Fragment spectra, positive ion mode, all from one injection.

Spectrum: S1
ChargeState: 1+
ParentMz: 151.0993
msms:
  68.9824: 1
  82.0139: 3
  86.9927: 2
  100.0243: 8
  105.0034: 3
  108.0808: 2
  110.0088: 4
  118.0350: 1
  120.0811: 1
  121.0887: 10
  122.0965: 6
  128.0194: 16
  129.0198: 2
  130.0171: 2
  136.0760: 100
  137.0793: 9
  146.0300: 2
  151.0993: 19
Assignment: Small ions: 136.0760 C8H10NO+, 122.0965 C8H12N+. Often a marker: 136.0760 (tyrosine immonium); isomers are possible. Formula: undetermined. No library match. Retention time: 3.1 min.

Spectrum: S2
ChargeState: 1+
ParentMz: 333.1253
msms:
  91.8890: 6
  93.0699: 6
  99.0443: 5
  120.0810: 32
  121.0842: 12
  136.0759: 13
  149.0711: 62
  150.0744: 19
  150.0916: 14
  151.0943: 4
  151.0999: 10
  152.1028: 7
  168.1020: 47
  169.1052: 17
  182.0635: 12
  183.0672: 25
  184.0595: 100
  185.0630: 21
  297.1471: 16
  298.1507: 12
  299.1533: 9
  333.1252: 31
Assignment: Small ions: 150.0916 C9H12NO+, 136.0759 C8H10NO+, 120.0810 C8H10N+, 99.0443 C5H7O2+, 93.0699 C7H9+. Often a marker: 120.0810 (phenylalanine immonium); isomers are possible. Formula: undetermined. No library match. Retention time: 3.1 min.

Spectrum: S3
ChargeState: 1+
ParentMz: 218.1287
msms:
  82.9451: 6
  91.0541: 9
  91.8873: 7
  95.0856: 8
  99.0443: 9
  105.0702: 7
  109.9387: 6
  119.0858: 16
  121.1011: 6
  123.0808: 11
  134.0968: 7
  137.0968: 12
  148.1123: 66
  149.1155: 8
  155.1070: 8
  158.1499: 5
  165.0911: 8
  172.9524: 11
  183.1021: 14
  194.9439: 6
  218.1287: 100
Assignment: Ion formula probably C12H16N3O+. Retention time: 2.5 min.
Peak formulas, by exact mass: 218.1287: precursor | 148.1123: C10H14N+ | 137.0968: C9H13O+ | 134.0968: C9H12N+ | 123.0808: C8H11O+ | 121.1011: C9H13+ | 119.0858: C9H11+ | 105.0702: C8H9+ | 95.0856: C7H11+ | 91.0541: C7H7+

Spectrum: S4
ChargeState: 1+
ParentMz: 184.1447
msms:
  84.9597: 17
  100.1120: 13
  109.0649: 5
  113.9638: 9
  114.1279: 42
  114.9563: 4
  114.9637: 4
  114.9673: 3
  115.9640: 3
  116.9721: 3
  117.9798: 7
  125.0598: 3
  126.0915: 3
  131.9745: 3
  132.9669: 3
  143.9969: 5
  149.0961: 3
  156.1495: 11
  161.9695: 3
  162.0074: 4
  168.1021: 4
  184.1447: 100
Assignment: Ion formula probably C9H18N3O+. Retention time: 2.4 min.
Peak formulas, by exact mass: 184.1447: precursor | 156.1495: C8H18N3+ | 126.0915: C7H12NO+ | 114.1279: C7H16N+ | 109.0649: C7H9O+ | 100.1120: C6H14N+
Chance of each structure for C9H17N3O [M+H]+: 0.12 CCCCCC1C(=O)N=C(N)N1C (in silico) | 0.88 other

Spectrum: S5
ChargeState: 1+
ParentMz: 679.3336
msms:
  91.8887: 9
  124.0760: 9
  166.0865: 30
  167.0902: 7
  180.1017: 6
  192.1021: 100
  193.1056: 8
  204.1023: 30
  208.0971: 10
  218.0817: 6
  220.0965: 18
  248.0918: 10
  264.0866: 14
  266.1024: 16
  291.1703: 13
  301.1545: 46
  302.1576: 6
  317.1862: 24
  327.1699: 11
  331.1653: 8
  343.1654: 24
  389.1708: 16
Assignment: Small ions: 166.0865 C9H12NO2+, 124.0760 C7H10NO+. Formula: undetermined. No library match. Retention time: 3.7 min.

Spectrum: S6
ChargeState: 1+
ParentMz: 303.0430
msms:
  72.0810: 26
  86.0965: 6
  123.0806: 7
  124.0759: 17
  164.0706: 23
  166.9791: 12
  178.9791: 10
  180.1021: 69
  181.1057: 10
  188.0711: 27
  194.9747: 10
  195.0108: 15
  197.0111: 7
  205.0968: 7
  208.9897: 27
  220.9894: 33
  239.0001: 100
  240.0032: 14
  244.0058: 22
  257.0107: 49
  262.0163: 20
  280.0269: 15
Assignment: Small ions: 86.0965 C5H12N+, 72.0810 C4H10N+. Formula: undetermined. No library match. Retention time: 2.7 min.

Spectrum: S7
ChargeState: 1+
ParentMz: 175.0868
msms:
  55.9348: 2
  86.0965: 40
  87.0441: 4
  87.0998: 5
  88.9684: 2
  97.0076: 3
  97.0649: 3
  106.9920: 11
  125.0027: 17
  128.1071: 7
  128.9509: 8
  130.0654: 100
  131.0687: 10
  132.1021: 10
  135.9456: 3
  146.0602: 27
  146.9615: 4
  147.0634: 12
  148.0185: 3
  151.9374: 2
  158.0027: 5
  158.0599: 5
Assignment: [M+H]+ of C10H10N2O; best candidate, uncertain: indole-3-acetamide, NC(=O)Cc1c[nH]c2ccccc12. Likely class: Indoles and derivatives. Retention time: 2.4 min.
Peak formulas, by exact mass: 158.0599: C10H8NO+ | 146.0602: C9H8NO+ | 130.0654: C9H8N+
Chance of each structure for C10H10N2O [M+H]+: 0.62 indole-3-acetamide, NC(=O)Cc1c[nH]c2ccccc12 | 0.06 N-(1H-indol-3-ylmethyl)formamide, O=CNCc1c[nH]c2ccccc12 | 0.32 other

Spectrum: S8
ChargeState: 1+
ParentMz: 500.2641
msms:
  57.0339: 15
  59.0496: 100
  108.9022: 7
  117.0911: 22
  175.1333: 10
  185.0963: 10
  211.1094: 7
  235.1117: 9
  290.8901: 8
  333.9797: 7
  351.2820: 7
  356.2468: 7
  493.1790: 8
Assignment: Ion formula probably C28H38NO7+. Another ion of the same compound would help confirm this. Retention time: 4.0 min.
Peak formulas, by exact mass: 235.1117: C17H15O+ | 185.0963: C13H13O+ | 175.1333: C9H19O3+ | 117.0911: C6H13O2+ | 59.0496: C3H7O+ | 57.0339: C3H5O+
